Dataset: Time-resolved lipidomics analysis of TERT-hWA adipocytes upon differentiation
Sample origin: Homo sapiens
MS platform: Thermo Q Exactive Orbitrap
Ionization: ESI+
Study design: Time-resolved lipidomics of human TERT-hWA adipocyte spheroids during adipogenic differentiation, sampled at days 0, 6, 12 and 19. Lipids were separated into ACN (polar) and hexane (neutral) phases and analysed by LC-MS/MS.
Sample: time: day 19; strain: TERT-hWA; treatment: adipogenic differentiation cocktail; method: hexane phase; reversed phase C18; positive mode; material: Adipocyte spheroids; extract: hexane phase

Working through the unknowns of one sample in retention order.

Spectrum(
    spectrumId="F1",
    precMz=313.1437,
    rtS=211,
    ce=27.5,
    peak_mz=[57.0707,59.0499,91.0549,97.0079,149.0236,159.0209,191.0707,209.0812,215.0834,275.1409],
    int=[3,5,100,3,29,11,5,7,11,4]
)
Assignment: [M+H]+ of C19H20O4; probably Benzyl butyl phthalate, CCCCOC(=O)c1ccccc1C(=O)OCc1ccccc1 or a near isomer. Class: Benzene and substituted derivatives. (p = 0.83).
Peak assignments: 59.0499 C3H7O+; 91.0549 C7H7+; 149.0236 C8H5O3+; 191.0707 C11H11O3+; 209.0812 C11H13O4+
Candidates for C19H20O4 [M+H]+, with the chance of each: Benzyl butyl phthalate, CCCCOC(=O)c1ccccc1C(=O)OCc1ccccc1 (0.83); something else (0.17)

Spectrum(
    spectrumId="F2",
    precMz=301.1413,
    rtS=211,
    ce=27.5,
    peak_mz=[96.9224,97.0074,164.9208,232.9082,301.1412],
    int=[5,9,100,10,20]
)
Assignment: Composition C16H22NaO4+; not identified further. This ion alone may not settle the call. Much of the strong signal is not assigned to this ion.

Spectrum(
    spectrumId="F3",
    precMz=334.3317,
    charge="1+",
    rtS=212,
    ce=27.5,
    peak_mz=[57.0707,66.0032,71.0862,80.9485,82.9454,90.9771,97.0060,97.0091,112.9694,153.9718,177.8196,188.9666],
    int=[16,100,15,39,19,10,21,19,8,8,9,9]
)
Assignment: Tentative composition C19H44NO3+. This scan alone may not settle the call. Much of the strong signal is not assigned to this ion.

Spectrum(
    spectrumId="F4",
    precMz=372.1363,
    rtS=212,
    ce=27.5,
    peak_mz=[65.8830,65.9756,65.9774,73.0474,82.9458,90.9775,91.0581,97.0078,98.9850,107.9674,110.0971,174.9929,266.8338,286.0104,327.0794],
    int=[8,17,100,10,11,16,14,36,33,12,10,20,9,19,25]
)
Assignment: Small ions: 110.0971 C7H12N+. No confident formula. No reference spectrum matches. The spectrum may be mixed.

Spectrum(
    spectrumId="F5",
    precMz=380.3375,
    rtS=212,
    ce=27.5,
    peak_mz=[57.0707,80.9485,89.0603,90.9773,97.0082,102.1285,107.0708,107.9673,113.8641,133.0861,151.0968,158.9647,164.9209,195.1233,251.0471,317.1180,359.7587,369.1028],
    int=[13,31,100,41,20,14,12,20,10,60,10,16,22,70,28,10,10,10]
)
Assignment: Tentatively 3,6,9,12-Tetraoxatetracosan-1-ol, CCCCCCCCCCCCOCCOCCOCCOCCO or a related isomer (C20H42O5, [M+NH4]+). This scan alone may not settle the call. (p = 0.59).
Peak assignments: 57.0707 C4H9+; 107.0708 C4H11O3+; 151.0968 C6H15O4+; 195.1233 C8H19O5+
Candidates for C20H42O5 [M+NH4]+, with the chance of each: 3,6,9,12-Tetraoxatetracosan-1-ol, CCCCCCCCCCCCOCCOCCOCCOCCO (0.59); something else (0.41)

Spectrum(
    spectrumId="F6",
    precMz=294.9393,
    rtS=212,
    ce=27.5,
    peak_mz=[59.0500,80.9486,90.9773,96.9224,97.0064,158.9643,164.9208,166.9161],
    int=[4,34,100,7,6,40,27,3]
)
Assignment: Reads as inorganic or metal-containing ion. (p = 0.80) The spectrum may be mixed.

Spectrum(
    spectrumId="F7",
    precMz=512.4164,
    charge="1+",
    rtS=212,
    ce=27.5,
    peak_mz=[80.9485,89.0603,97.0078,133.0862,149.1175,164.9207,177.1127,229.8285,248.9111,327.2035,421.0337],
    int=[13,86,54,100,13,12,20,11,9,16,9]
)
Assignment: Likely formula C26H54O8 ([M+NH4]+, ion C26H58NO8+). Class: Organooxygen compounds. (p = 0.90).
Peak assignments: 89.0603 C4H9O2+; 133.0862 C6H13O3+; 149.1175 C7H17O3+; 177.1127 C8H17O4+; 327.2035 C14H31O8+
Candidates for C26H54O8 [M+NH4]+, with the chance of each: Dodecylheptaglycol, CCCCCCCCCCCCOCCOCCOCCOCCOCCOCCOCCO (0.32); CCCCCCCCCCC(C)OCCOCCOCCOCCOCCOCCOCCO (in silico) (0.04); something else (0.64)

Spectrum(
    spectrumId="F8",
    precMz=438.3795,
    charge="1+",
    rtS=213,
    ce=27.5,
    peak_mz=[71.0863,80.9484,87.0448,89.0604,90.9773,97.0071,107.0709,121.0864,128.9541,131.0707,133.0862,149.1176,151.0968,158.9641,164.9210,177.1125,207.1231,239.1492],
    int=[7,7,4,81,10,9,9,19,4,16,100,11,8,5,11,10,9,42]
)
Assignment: Likely formula C23H48O6 ([M+NH4]+, ion C23H52NO6+). Class: Organooxygen compounds. (p = 0.86).
Peak assignments: 71.0863 C5H11+; 87.0448 C4H7O2+; 107.0709 C4H11O3+; 121.0864 C5H13O3+; 131.0707 C6H11O3+; 149.1176 C7H17O3+; 151.0968 C6H15O4+; 207.1231 C9H19O5+; 239.1492 C10H23O6+
Candidates for C23H48O6 [M+NH4]+, with the chance of each: 2-[2-[2-[2-(2-tridecoxyethoxy)ethoxy]ethoxy]ethoxy]ethanol, CCCCCCCCCCCCCOCCOCCOCCOCCOCCO (0.13); CCCCCCCCCCCC(C)OCCOCCOCCOCCOCCO (in silico) (0.08); CCCCCCCC(CCCCC)OCCOCCOCCOCCOCCO (0.03); something else (0.76)

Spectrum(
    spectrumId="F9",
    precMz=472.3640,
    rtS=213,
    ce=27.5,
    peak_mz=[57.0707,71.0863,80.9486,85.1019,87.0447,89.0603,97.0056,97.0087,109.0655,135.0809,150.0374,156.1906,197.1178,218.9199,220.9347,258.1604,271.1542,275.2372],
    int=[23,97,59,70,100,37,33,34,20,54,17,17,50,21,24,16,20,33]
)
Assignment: Tentative formulas, best first: C26H50NO6+ (score 0.73, explains 53%). Under C26H50NO6+: fragments: 271.1542 C14H23O5+, 197.1178 C11H17O3+, 135.0809 C9H11O+, 109.0655 C7H9O+, 87.0447 C4H7O2+, 85.1019 C6H13+, 71.0863 C5H11+, 57.0707 C4H9+. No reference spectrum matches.

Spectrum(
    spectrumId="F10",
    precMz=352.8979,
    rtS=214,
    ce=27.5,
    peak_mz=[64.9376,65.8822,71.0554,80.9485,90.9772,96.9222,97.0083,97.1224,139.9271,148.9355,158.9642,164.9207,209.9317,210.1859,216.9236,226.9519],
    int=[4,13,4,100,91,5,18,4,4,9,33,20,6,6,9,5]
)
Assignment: Reads as inorganic or metal-containing ion. (p = 0.80)

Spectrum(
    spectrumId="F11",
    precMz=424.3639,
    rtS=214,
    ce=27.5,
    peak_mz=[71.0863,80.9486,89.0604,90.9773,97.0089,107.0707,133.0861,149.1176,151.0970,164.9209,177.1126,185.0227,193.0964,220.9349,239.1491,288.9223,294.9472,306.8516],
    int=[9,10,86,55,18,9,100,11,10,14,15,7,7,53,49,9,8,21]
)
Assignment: Tentatively Laureth-5, CCCCCCCCCCCCOCCOCCOCCOCCOCCO or a related isomer (C22H46O6, [M+NH4]+). Class: Organooxygen compounds. (p = 0.59).
Peak assignments: 71.0863 C5H11+; 107.0707 C4H11O3+; 149.1176 C7H17O3+; 151.0970 C6H15O4+; 239.1491 C10H23O6+
Candidates for C22H46O6 [M+NH4]+, with the chance of each: Laureth-5, CCCCCCCCCCCCOCCOCCOCCOCCOCCO (0.59); CCCCCCCCCCC(C)OCCOCCOCCOCCOCCO (0.11); something else (0.30)

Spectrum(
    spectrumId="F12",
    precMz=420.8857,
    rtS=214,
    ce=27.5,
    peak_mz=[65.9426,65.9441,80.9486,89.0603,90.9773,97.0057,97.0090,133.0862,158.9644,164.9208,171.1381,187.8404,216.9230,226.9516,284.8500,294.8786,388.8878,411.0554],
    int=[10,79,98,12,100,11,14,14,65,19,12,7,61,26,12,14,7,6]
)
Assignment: Reads as inorganic or metal-containing ion. (p = 0.80)

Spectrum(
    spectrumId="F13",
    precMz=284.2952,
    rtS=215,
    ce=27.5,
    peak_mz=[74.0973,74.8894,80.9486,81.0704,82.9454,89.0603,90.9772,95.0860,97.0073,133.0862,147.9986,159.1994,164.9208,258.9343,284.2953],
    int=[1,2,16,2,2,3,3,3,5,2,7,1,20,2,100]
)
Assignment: Tentative composition C18H38NO+. This spectrum alone may not be enough to confirm it. The spectrum may be mixed.

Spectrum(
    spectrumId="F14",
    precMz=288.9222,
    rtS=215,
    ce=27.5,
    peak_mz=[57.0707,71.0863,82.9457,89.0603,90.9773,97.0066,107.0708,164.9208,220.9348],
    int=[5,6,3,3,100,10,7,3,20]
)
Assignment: Reads as inorganic or metal-containing ion. This scan alone may not settle the call. (p = 0.78) The spectrum may be mixed.

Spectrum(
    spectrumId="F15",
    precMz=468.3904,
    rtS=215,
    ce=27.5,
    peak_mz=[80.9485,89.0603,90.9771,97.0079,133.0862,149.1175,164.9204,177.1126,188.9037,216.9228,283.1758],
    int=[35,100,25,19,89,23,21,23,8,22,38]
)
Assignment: Likely formula C24H50O7 ([M+NH4]+, ion C24H54NO7+). Class: Organooxygen compounds. (p = 0.79).
Peak assignments: 149.1175 C7H17O3+; 283.1758 C12H27O7+
Candidates for C24H50O7 [M+NH4]+, with the chance of each: Hexaethylene glycol monododecyl ether, CCCCCCCCCCCCOCCOCCOCCOCCOCCOCCO (0.19); something else (0.81)

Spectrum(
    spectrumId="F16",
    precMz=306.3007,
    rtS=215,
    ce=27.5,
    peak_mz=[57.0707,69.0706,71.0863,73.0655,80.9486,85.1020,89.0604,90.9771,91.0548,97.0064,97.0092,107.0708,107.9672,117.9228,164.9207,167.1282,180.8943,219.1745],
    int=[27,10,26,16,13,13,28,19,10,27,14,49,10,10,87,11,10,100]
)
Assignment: Likely formula C17H36O3 ([M+NH4]+, ion C17H40NO3+). Much of the strong signal is not assigned to this ion.

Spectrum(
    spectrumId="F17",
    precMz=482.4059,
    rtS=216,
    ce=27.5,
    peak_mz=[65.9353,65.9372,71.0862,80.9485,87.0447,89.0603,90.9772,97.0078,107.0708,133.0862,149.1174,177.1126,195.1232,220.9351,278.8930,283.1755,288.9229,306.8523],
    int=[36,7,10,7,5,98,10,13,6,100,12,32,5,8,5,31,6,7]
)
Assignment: Likely formula C25H52O7 ([M+NH4]+, ion C25H56NO7+). Class: Organooxygen compounds. (p = 0.87).
Peak assignments: 71.0862 C5H11+; 87.0447 C4H7O2+; 107.0708 C4H11O3+; 149.1174 C7H17O3+; 195.1232 C8H19O5+; 283.1755 C12H27O7+
Candidates for C25H52O7 [M+NH4]+, with the chance of each: CCCCCCCCCCCCCOCCOCCOCCOCCOCCOCCO (0.27); CCCCCCCCCCCC(C)OCCOCCOCCOCCOCCOCCO (in silico) (0.08); something else (0.65)

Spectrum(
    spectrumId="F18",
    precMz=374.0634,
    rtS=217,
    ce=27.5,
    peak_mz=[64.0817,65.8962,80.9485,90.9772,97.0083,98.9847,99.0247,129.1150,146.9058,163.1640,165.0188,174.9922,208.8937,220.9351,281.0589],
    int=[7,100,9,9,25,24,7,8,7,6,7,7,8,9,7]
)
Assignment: Reads as inorganic or metal-containing ion. (p = 0.80)

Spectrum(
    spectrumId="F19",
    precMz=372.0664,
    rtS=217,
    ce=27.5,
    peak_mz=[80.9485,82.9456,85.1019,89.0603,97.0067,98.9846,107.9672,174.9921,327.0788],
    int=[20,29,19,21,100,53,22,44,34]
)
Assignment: Reads as inorganic or metal-containing ion. This scan alone may not settle the call. (p = 0.78) The spectrum may be mixed.

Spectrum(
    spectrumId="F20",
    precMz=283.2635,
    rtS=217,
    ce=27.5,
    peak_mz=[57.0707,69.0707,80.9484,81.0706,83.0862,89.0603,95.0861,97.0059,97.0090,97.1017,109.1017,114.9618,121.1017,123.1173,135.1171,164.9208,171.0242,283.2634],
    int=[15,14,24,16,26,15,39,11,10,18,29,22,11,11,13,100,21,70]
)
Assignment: Likely formula C18H34O2 ([M+H]+, ion C18H35O2+). (p = 0.89).
Peak assignments: 57.0707 C4H9+; 69.0707 C5H9+; 81.0706 C6H9+; 83.0862 C6H11+; 95.0861 C7H11+; 97.1017 C7H13+; 109.1017 C8H13+; 121.1017 C9H13+; 123.1173 C9H15+; 135.1171 C10H15+; 283.2634 precursor

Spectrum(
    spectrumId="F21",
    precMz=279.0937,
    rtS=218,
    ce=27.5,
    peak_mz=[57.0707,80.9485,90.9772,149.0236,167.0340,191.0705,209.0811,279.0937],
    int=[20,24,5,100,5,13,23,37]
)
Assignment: Tentative composition C18H16OP+. This spectrum alone may not be enough to confirm it. Much of the strong signal is not assigned to this ion. The spectrum may be mixed.

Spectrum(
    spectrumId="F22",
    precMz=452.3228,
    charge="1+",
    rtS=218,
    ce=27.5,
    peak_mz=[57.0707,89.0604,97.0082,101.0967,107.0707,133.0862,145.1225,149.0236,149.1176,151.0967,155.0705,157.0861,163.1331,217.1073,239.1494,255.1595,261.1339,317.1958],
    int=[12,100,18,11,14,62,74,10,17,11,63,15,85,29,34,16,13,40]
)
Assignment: [M+NH4]+ of C22H42O8, probably Bis[2-(2-butoxyethoxy)ethyl] hexandioate, CCCCOCCOCCOC(=O)CCCCC(=O)OCCOCCOCCCC. (p = 0.72).
Peak assignments: 57.0707 C4H9+; 89.0604 C4H9O2+; 101.0967 C6H13O+; 107.0707 C4H11O3+; 133.0862 C6H13O3+; 145.1225 C8H17O2+; 149.0236 C8H5O3+; 149.1176 C7H17O3+; 151.0967 C6H15O4+; 155.0705 C8H11O3+; 157.0861 C8H13O3+; 163.1331 C8H19O3+; 217.1073 C10H17O5+; 239.1494 C10H23O6+
Candidates for C22H42O8 [M+NH4]+, with the chance of each: Bis[2-(2-butoxyethoxy)ethyl] hexandioate, CCCCOCCOCCOC(=O)CCCCC(=O)OCCOCCOCCCC (0.72); something else (0.28)

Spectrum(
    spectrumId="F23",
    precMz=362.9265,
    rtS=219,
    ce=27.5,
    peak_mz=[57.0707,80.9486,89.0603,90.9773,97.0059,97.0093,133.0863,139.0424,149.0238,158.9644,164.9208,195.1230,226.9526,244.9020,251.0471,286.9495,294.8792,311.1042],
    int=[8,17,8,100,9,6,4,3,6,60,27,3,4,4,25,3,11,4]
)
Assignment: Likely salt cluster ion: C5H5O10Na6+. (p = 0.94) The spectrum may be mixed.

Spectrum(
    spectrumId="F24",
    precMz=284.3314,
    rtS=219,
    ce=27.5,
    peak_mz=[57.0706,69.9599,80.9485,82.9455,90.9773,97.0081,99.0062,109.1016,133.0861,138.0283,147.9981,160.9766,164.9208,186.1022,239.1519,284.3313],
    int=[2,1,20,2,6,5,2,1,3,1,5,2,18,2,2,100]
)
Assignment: Small ions: 57.0706 C4H9+. No confident formula. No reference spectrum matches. The spectrum may be mixed.

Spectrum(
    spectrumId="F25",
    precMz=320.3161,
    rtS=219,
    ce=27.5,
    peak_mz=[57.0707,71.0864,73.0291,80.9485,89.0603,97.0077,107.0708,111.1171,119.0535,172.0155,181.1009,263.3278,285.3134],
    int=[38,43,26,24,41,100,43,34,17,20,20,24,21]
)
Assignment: Tentative composition C18H42NO3+. This scan alone may not settle the call.
